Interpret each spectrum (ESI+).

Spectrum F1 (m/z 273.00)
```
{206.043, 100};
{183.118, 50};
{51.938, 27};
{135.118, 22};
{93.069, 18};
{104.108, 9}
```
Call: Reads as inorganic or metal-containing ion. This scan alone may not settle the call. RT = 14.4 min

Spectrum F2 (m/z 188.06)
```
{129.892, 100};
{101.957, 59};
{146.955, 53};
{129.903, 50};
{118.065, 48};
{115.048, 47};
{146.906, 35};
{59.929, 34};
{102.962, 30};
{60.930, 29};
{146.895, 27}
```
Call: Reads as inorganic or metal-containing ion. RT = 14.4 min

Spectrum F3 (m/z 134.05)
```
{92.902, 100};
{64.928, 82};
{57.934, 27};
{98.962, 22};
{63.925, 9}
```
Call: Reads as inorganic or metal-containing ion. RT = 14.4 min

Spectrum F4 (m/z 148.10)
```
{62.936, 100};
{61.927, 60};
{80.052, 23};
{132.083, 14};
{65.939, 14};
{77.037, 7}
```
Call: Reads as inorganic or metal-containing ion. This scan alone may not settle the call. RT = 14.4 min

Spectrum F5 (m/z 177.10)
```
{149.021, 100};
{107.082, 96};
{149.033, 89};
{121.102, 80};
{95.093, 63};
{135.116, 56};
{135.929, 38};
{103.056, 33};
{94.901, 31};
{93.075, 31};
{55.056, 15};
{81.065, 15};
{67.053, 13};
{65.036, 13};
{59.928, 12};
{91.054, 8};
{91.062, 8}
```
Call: By mass alone: 107.082 C3H11N2O2+. RT = 14.4 min

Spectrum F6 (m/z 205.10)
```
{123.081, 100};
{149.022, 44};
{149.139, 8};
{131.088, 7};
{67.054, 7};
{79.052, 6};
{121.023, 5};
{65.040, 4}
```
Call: By mass alone: 67.054 C5H7+. RT = 14.4 min

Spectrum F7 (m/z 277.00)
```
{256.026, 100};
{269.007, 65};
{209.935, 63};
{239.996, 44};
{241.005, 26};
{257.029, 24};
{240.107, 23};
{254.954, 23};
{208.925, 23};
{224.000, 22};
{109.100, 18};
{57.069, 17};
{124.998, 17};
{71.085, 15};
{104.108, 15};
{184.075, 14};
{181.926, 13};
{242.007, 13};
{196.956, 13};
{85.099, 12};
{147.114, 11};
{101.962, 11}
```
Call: By mass alone: 71.085 C5H11+. RT = 14.4 min

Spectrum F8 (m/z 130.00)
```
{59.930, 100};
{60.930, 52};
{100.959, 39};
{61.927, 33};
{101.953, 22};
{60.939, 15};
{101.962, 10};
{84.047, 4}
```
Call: Reads as inorganic or metal-containing ion. RT = 14.4 min

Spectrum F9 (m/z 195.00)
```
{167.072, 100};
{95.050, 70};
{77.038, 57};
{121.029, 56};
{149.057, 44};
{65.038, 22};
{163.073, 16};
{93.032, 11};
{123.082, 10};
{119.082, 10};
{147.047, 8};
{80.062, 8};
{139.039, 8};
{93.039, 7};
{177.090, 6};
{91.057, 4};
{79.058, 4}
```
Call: Unassigned. RT = 14.5 min

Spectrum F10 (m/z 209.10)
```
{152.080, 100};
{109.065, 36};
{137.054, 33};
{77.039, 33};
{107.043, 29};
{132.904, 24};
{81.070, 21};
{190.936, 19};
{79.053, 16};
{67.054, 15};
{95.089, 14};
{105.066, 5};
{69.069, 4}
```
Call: By mass alone: 109.065 C7H9O+, 81.070 C6H9+, 77.039 C6H5+. RT = 14.5 min

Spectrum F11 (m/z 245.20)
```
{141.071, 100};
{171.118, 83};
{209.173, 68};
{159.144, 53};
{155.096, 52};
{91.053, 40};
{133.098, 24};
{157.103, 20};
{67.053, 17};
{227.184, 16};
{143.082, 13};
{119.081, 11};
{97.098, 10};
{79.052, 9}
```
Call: Reads as inorganic or metal-containing ion. This scan alone may not settle the call. RT = 14.5 min

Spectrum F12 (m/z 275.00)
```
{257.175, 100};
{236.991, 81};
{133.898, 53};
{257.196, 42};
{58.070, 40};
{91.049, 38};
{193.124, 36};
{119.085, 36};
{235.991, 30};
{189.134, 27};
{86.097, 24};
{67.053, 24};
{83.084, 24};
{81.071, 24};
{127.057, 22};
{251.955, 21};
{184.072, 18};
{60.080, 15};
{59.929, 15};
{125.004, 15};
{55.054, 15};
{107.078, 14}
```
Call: Reads as inorganic or metal-containing ion. This scan alone may not settle the call. RT = 14.5 min

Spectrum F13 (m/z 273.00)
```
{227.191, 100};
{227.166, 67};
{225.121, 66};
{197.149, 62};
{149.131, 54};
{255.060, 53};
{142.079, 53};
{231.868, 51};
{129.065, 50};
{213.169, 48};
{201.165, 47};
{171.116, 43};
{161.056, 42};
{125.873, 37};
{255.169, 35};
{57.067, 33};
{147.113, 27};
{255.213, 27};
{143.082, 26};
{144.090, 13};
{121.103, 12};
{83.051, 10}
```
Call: Reads as inorganic or metal-containing ion. This scan alone may not settle the call. RT = 14.5 min

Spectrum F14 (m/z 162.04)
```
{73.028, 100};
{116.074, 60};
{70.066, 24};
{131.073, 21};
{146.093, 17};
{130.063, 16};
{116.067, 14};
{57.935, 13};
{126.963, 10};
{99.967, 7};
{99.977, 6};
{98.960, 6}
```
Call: By mass alone: 73.028 C3H5O2+. RT = 14.5 min

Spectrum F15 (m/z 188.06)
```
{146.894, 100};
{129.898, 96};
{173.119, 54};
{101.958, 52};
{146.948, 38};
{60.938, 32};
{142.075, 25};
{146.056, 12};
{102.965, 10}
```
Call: Reads as inorganic or metal-containing ion. RT = 14.5 min

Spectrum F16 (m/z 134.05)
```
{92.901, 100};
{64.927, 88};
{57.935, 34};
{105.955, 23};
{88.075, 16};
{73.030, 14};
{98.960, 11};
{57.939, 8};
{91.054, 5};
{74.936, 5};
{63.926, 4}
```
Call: Reads as inorganic or metal-containing ion. RT = 14.5 min

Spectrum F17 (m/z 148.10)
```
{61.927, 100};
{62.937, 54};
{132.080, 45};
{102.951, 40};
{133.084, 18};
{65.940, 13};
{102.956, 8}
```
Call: Reads as inorganic or metal-containing ion. This scan alone may not settle the call. RT = 14.5 min

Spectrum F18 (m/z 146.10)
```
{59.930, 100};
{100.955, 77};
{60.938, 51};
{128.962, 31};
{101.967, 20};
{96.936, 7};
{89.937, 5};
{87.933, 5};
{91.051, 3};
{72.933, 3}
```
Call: Reads as inorganic or metal-containing ion. RT = 14.5 min

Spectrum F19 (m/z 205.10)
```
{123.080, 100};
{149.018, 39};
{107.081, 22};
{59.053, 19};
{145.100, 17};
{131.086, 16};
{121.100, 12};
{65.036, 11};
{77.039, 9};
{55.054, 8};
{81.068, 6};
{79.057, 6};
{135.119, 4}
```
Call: By mass alone: 131.086 C10H11+, 107.081 C3H11N2O2+, 77.039 C6H5+. RT = 14.5 min

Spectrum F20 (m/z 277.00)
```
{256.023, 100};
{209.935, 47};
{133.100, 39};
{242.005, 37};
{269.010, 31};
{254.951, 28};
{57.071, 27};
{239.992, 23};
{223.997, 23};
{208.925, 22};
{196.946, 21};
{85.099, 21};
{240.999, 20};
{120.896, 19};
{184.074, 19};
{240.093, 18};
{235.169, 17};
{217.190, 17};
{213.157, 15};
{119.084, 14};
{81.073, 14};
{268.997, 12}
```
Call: Unassigned. RT = 14.5 min

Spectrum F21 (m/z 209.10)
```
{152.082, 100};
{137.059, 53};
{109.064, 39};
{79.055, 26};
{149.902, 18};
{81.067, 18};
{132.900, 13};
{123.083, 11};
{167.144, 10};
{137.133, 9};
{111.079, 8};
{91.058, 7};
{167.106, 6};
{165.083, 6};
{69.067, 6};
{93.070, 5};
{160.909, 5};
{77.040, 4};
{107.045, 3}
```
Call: By mass alone: 137.133 C10H17+, 109.064 C7H9O+. RT = 14.5 min

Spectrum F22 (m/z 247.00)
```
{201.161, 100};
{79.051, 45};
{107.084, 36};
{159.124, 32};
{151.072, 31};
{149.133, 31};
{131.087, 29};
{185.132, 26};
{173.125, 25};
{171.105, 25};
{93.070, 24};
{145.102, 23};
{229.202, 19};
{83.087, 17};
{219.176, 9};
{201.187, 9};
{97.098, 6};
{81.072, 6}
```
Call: Reads as inorganic or metal-containing ion. This scan alone may not settle the call. RT = 14.5 min

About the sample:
Organism or sample type: Mus musculus
MS platform: ABI Sciex 5600 TripleTOF
Preparation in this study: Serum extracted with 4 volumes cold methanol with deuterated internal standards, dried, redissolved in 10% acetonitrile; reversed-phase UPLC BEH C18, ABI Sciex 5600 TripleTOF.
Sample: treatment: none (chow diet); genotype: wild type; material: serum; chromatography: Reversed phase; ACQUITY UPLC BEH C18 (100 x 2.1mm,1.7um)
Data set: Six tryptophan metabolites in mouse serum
